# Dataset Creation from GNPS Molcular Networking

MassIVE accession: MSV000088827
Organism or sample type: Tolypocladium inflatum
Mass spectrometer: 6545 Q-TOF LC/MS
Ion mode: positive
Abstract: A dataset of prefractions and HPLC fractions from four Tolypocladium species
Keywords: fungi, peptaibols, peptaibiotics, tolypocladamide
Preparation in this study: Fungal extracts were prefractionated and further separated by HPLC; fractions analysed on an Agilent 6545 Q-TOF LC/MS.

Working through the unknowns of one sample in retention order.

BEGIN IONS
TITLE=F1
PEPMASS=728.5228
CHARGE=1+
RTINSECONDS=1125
650.444 13
295.280 13
184.074 12 C5H15NO4P+
151.112 20 C10H15O+
149.132 20 C11H17+
123.116 34 C9H15+
110.103 13
109.102 25 C8H13+
107.086 14 C8H11+
105.070 22 C8H9+
97.100 18
95.085 67 C7H11+
93.069 24 C7H9+
86.096 41 C5H12N+
84.088 11
83.085 18 C6H11+
81.069 28
79.053 18 C6H7+
69.070 78 C5H9+
67.055 100 C5H7+
57.069 30 C4H9+
55.054 16 C4H7+
END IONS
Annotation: Best ion formula, uncertain: C40H75NO8P+.

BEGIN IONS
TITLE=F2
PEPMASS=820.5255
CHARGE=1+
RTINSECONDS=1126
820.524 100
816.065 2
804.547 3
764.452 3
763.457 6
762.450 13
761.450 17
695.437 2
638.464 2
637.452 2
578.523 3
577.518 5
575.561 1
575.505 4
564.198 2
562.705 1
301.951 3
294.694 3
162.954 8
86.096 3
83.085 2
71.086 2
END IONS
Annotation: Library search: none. No formula scored well. Neutral losses: C3H9N to 761.450. Low-mass fragments fit 86.096 C5H12N+, 83.085 C6H11+. Often a marker: 86.096 (leucine or isoleucine immonium); isomers are possible.

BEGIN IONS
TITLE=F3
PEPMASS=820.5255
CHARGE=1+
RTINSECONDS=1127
331.003 8
262.255 9
227.036 7
222.070 9
221.069 14 C11H11NO4+•
193.144 9 C9H21O4+
185.945 17
185.070 8
184.965 10
184.071 43
164.955 12
163.016 12
162.956 44 C2H5KO4P+
134.105 8
121.103 14
100.083 10
93.070 25 C7H9+
87.099 14
86.096 100 C5H12N+
82.074 8
81.069 44 C6H9+
67.053 20
END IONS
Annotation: A weak lead: PC 36:4, C44H80NO8P, [M+K]+.

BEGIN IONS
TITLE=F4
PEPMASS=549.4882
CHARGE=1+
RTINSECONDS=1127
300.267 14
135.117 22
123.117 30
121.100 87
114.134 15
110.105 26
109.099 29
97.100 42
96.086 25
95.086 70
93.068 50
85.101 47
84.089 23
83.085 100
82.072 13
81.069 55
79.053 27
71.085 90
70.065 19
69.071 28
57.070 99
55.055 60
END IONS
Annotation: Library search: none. No formula scored well. Low-mass fragments fit 135.117 C10H15+, 83.085 C6H11+, 71.085 C5H11+, 70.065 C4H8N+, 57.070 C4H9+, 55.055 C4H7+. Often a marker: 70.065 (proline immonium); isomers are possible.

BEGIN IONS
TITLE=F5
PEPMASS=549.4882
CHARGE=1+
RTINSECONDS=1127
298.346 10
297.244 6
280.207 7
108.083 10
107.086 6 C8H11+
97.063 10
95.086 16 C7H11+
93.069 9 C7H9+
85.064 4 C5H9O+
84.093 5
83.086 37 C6H11+
81.069 24 C6H9+
79.054 12 C6H7+
71.084 7
70.073 7
69.070 24 C5H9+
68.057 7
67.054 6 C5H7+
58.065 12
57.069 44 C4H9+
55.055 100 C4H7+
END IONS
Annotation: Composition C35H65O4+; not identified further. A better scan would help confirm this.

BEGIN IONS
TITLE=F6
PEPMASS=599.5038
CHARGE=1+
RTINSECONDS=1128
599.503 100 C39H67O4+ precursor
319.261 11
265.254 6 C18H33O+
264.236 4
263.237 25 C18H31O+
245.225 4
161.131 5
145.101 4 C11H13+
137.132 7 C10H17+
135.117 6 C10H15+
123.116 11 C9H15+
121.102 7 C9H13+
117.069 5
109.102 7 C8H13+
107.085 6
97.065 5 C6H9O+
91.052 4
83.084 15
81.070 13 C6H9+
79.053 5
71.084 7
67.054 7 C5H7+
END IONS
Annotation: Best ion formula, uncertain: C39H67O4+.

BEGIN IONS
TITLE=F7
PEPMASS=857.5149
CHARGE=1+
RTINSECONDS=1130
284.026 9
283.019 100 C6H13NaO9P+
265.008 6 C6H11NaO8P+
203.054 20 C6H12NaO6+
184.074 5
135.116 6
123.117 4 C9H15+
120.966 4
109.102 8 C8H13+
95.084 13
83.087 6
81.070 4 C6H9+
71.086 16 C5H11+
69.070 22 C5H9+
69.033 4 C4H5O+
67.055 7 C5H7+
57.070 40 C4H9+
55.054 14 C4H7+
END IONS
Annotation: C43H79NaO13P+; most likely C43H79O13P as [M+Na]+. No structure assigned.

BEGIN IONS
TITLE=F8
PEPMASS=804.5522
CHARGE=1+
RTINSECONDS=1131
804.553 100 C44H80NNaO8P+ precursor
747.484 1
746.482 6
745.477 14 C41H71NaO8P+ loss of C3H9N
623.488 1
622.490 2
621.485 8
245.226 1 C18H29+
146.981 6 C2H5NaO4P+
86.096 6 C5H12N+
END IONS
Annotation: Composition C44H80NNaO8P+; not identified further. Class: Glycerophospholipids.

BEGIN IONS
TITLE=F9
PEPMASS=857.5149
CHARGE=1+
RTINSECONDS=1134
283.019 100 C6H13NaO9P+
265.010 27
262.049 8
203.053 19 C6H12NaO6+
137.132 8 C10H17+
120.966 10
109.101 12 C8H13+
107.083 7
97.100 7 C7H13+
96.087 9
95.085 18 C7H11+
86.103 8
85.100 15 C6H13+
83.085 27 C6H11+
81.070 31 C6H9+
79.054 13 C6H7+
72.092 7
71.086 37 C5H11+
69.070 29 C5H9+
67.054 32 C5H7+
57.070 43 C4H9+
55.054 18 C4H7+
END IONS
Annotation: Best ion formula, uncertain: C43H79NaO13P+.

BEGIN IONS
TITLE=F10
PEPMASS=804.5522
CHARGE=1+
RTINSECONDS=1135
804.553 100 C44H80NNaO8P+ precursor
749.511 1
747.486 2
746.480 8
745.479 15 C41H71NaO8P+ loss of C3H9N
622.489 4
621.484 8
599.500 2 C37H68NaO4+
184.071 1
146.981 9
86.096 5 C5H12N+
81.069 1
END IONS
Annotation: Composition C44H80NNaO8P+; not identified further. Class: Glycerophospholipids.

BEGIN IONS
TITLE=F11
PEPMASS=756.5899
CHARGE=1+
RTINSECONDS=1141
301.294 5
300.290 9 C18H38NO2+
294.277 4
277.270 13
276.268 45 C19H34N+
259.241 10 C19H31+
185.077 7
184.073 100 C5H15NO4P+
119.085 5 C9H11+
81.071 6 C6H9+
79.054 5 C6H7+
60.044 7 C2H6NO+
56.049 6 C3H6N+
END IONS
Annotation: Composition C43H83NO7P+; not identified further. A better scan would help confirm this.

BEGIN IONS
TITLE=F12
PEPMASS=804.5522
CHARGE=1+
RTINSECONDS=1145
804.552 100 C44H80NNaO8P+ precursor
749.506 1
747.488 2
746.480 10
745.477 17 C41H71NaO8P+ loss of C3H9N
623.491 1
622.487 3
621.485 9
600.507 1
599.504 2 C39H67O4+
465.236 1
149.131 1
146.982 11 C2H5NaO4P+
93.068 1
86.097 6 C5H12N+
67.055 1 C5H7+
END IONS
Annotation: A weak lead: PC 36:4, C44H80NO8P, [M+Na]+.

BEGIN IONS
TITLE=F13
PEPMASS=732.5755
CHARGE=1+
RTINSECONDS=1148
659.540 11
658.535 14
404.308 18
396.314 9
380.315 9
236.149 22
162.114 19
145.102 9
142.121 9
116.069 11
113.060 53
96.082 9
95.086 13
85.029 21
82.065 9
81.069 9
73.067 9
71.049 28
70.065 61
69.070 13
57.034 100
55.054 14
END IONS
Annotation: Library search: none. No formula scored well. Low-mass fragments fit 113.060 C6H9O2+, 95.086 C7H11+, 85.029 C4H5O2+, 82.065 C5H8N+, 70.065 C4H8N+, 69.070 C5H9+, 57.034 C3H5O+, 55.054 C4H7+. Often a marker: 70.065 (proline immonium); isomers are possible.

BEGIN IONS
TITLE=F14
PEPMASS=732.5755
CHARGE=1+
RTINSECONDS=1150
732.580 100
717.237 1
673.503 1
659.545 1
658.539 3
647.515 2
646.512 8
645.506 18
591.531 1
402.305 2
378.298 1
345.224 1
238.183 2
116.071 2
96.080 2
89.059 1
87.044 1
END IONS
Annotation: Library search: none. No formula scored well. Low-mass fragments fit 116.071 C5H10NO2+, 89.059 C4H9O2+, 87.044 C4H7O2+.

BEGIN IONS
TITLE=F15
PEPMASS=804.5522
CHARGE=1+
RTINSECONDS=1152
184.074 8
146.981 100 C2H5NaO4P+
123.116 4
121.100 9
109.101 6 C8H13+
107.086 5 C8H11+
96.089 4
95.085 33 C7H11+
93.069 8 C7H9+
86.096 68 C5H12N+
83.086 13 C6H11+
81.070 29 C6H9+
79.054 13 C6H7+
71.072 4
69.070 14 C5H9+
67.054 22 C5H7+
55.054 10 C4H7+
END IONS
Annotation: C44H80NNaO8P+; most likely C44H80NO8P as [M+Na]+. No structure assigned. Class: Glycerophospholipids.

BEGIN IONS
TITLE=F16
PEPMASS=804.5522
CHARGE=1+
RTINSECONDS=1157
804.551 100 C44H80NNaO8P+ precursor
786.515 1
749.503 2
747.483 1
746.480 8
745.476 16 C41H71NaO8P+ loss of C3H9N
623.496 1
622.485 3
621.486 6
600.509 1 C33H72NNaO4P+
599.499 2
550.235 1
503.319 1
465.243 1
263.100 1
184.073 6
146.981 8 C2H5NaO4P+
91.054 1 C7H7+
86.096 5 C5H12N+
81.071 1 C6H9+
71.072 2
END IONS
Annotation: A weak lead: PC 36:4, C44H80NO8P, [M+Na]+.

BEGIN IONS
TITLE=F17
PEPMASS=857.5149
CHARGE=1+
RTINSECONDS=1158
284.022 10
283.018 100 C6H13NaO9P+
266.010 4
265.009 13 C6H11NaO8P+
204.054 5
203.052 17 C6H12NaO6+
167.035 5 C8H7O4+
120.966 6
109.101 4 C8H13+
95.085 29 C7H11+
93.069 5
85.100 11
83.086 8 C6H11+
82.072 6
81.070 38 C6H9+
79.054 5 C6H7+
71.086 26 C5H11+
69.070 18 C5H9+
67.054 24 C5H7+
57.071 18 C4H9+
55.054 7 C4H7+
55.020 5
END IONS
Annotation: Best ion formula, uncertain: C43H79NaO13P+.

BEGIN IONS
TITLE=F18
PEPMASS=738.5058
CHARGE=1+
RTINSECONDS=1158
738.504 100 C39H74NNaO8P+ precursor
696.467 5
695.460 11
600.506 3
599.500 7 C37H68NaO4+ loss of C2H6NO4P
598.489 3
597.484 8 C37H66NaO4+ loss of C2H8NO4P
576.507 2
575.503 6 C37H67O4+ loss of C2H7NNaO4P
560.539 2
559.528 4 C34H71O5+ loss of C5H3NNaO3P
558.524 4
276.267 6 C17H35NNa+
164.008 43 C2H8NNaO4P+
120.965 2
67.054 2 C5H7+
END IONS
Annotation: A weak lead: PE 34:2, C39H74NO8P, [M+Na]+. A better scan would help confirm this.

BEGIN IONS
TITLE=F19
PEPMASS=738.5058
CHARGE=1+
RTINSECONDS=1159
738.507 100 C39H74NNaO8P+ precursor
696.468 5
695.466 9
600.510 3
599.505 7
598.491 4
597.487 9
575.501 2 C35H68NaO4+ loss of C4H6NO4P
560.541 2 C37H70NO2+ loss of C2H4NaO6P
559.527 2
558.525 5 C37H68NO2+ loss of C2H6NaO6P
276.267 6
259.242 1 C19H31+
164.008 33 C2H8NNaO4P+
120.966 8
END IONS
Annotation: A weak lead: PE 34:2, C39H74NO8P, [M+Na]+. A better scan would help confirm this.

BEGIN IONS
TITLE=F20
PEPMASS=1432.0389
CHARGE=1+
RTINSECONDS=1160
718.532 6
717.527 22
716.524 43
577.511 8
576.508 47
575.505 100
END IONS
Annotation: Best ion formula, uncertain: C78H149N2O16P2+. This ion alone may not settle the call. Much of the strong signal is not assigned to this ion.

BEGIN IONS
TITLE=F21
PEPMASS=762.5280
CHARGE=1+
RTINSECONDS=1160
583.472 11
578.524 53
577.520 100 C37H69O4+ loss of C3H8NO6P
339.292 9
313.274 9 C19H37O3+
265.253 15 C18H33O+
239.238 12
184.073 17 C5H15NO4P+
146.982 15
123.117 26 C9H15+
121.100 11 C9H13+
109.101 28 C8H13+
97.101 28 C7H13+
95.085 34 C7H11+
86.097 10 C5H12N+
85.102 21 C6H13+
83.086 38 C6H11+
82.073 16
81.069 26 C6H9+
71.086 17 C5H11+
69.070 29 C5H9+
57.071 46 C4H9+
END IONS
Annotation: C40H77NO10P+; most likely C40H76NO10P as [M+H]+. No structure assigned. Class: Glycerophospholipids.

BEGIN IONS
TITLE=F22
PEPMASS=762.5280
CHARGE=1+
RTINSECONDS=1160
313.275 14
236.149 43 C10H22NO5+
184.074 9 C5H15NO4P+
166.063 10 C5H13NO3P+
144.102 11 C7H14NO2+
135.117 12 C10H15+
123.115 10
109.101 41 C8H13+
97.101 14 C7H13+
95.085 69 C7H11+
86.097 20
85.101 41 C6H13+
83.085 24 C6H11+
81.070 66 C6H9+
79.054 16 C6H7+
71.086 73 C5H11+
71.049 15 C4H7O+
69.070 100 C5H9+
67.054 53 C5H7+
58.065 9 C3H8N+
57.070 91 C4H9+
55.054 20 C4H7+
END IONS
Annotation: C40H77NO10P+; most likely C40H76NO10P as [M+H]+. No structure assigned. Class: Glycerophospholipids. A better scan would help confirm this.
